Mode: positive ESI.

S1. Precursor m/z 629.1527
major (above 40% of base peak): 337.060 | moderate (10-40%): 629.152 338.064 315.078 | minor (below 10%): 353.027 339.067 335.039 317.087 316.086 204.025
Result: Formula candidates: C30H29O15+ 0.18. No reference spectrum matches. RT 0.3 min.

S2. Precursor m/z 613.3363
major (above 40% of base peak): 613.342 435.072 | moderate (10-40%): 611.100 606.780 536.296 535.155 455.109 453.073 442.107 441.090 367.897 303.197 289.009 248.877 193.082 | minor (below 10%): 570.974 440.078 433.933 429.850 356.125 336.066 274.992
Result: Ion formula probably C26H54NaO14+. Another ion of the same compound would help confirm this. Much of the strong signal is not assigned to this ion. RT 2.7 min.

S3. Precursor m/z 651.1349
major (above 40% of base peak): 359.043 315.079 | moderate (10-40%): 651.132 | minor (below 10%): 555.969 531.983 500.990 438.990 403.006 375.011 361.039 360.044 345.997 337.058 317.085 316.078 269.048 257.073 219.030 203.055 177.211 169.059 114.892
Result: Formula candidates: C32H27O15+ 0.39. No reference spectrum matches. RT 0.3 min.

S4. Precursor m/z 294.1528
major (above 40% of base peak): 160.060 [C6H10NO4+] | moderate (10-40%): 132.066 [C5H10NO3+] | minor (below 10%): 294.152 [C12H24NO7+ precursor] 276.142 258.132 248.150 247.084 230.137 161.067 158.999 134.072 133.070 114.056 88.040
Result: Likely formula C12H23NO7 ([M+H]+, ion C12H24NO7+). Likely class: Carboxylic acids and derivatives. (p = 0.77). RT 0.4 min.

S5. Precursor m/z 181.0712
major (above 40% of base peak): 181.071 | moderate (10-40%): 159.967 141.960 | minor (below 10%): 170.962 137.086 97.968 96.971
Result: Likely inorganic or metal-containing ion. (p = 0.80). RT 1.0 min.

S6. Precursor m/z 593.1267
major (above 40% of base peak): 513.172 [C25H30NaO10+] 337.139 | moderate (10-40%): 514.182 338.143 321.148 201.118 | minor (below 10%): 590.221 585.306 515.163 512.468 500.289 500.175 474.815 440.949 418.088 388.301 335.107 331.940 262.054 222.992 173.130 173.054
Result: Ion formula probably C25H30NaO13S+. This scan alone may not settle the call. (p = 0.72). RT 2.7 min.

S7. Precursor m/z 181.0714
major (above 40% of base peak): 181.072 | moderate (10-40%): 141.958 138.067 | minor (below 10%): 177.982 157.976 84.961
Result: The ion is C7H9N4O2+. This scan alone may not settle the call. RT 1.2 min.

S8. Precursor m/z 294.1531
major (above 40% of base peak): 160.061 [C6H10NO4+] | moderate (10-40%): 132.065 [C5H10NO3+] | minor (below 10%): 294.155 [C12H24NO7+ precursor] 278.911 276.146 258.121 248.102 247.093 230.135 214.920 208.053 174.114 165.983 161.067 161.041 143.058 132.101 [C6H14NO2+] 114.056 102.054 88.040 86.097 86.037
Result: Likely formula C12H23NO7 ([M+H]+, ion C12H24NO7+). Likely class: Carboxylic acids and derivatives. (p = 0.76). RT 0.6 min.

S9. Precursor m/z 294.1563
major (above 40% of base peak): 160.060 [C6H10NO4+] | moderate (10-40%): 132.065 [C5H10NO3+] | minor (below 10%): 276.141 [C12H22NO6+] 247.095 230.137 162.067 161.063 161.018 134.043 133.064 132.098 114.053 [C5H8NO2+] 102.051 88.040 86.060
Result: Likely formula C12H23NO7 ([M+H]+, ion C12H24NO7+). Likely class: Carboxylic acids and derivatives. (p = 0.77). RT 0.5 min.

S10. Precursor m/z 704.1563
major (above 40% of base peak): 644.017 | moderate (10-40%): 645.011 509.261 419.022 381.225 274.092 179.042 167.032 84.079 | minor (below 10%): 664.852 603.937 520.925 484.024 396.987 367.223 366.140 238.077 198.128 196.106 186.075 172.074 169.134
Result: Low-mass fragments fit 169.134 C9H17N2O+, 84.079 C5H10N+. No formula scored well. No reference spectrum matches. RT 2.5 min.

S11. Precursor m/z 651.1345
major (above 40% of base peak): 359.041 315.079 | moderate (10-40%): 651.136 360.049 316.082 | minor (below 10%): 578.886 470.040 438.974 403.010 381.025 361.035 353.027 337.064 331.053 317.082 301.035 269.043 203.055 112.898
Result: Formula candidates: C30H28NaO15+ 0.10. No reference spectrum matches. RT 0.3 min.

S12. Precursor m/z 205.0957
major (above 40% of base peak): 188.070 [C11H10NO2+] | moderate (10-40%): 189.074 146.063 144.084 118.065 [C8H8N+] | minor (below 10%): 170.059 [C11H8NO+] 160.067 134.971 132.078
Result: [M+H]+ of C11H12N2O2; best candidate, uncertain: Tryptophan, NC(Cc1c[nH]c2ccccc12)C(=O)O. This scan alone may not settle the call. (p = 0.68). RT 1.3 min.
Structure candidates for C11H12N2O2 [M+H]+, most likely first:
Tryptophan, NC(Cc1c[nH]c2ccccc12)C(=O)O, p=0.68
not listed, p=0.32

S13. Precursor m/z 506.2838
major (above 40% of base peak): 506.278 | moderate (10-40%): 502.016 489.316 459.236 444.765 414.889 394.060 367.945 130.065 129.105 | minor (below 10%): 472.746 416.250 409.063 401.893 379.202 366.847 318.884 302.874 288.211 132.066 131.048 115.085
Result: Low-mass fragments fit 130.065 C9H8N+, 115.085 C5H11N2O+. Often a marker: 130.065 (indole methylene); isomers are possible. No formula scored well. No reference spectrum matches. RT 2.4 min.

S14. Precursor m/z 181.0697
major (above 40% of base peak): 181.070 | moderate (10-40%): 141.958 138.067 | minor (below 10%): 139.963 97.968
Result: The ion is C7H9N4O2+. This scan alone may not settle the call. RT 1.2 min.

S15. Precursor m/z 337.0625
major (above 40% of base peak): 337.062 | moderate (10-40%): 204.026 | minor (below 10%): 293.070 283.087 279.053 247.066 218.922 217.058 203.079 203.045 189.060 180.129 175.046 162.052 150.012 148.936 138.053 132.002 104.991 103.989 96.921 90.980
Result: Ion formula probably C10H9N8O6+. This scan alone may not settle the call. RT 0.2 min.

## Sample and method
Organism or sample type: Homo sapiens
Mass spectrometer: maXis
Project: DrugMetabolism
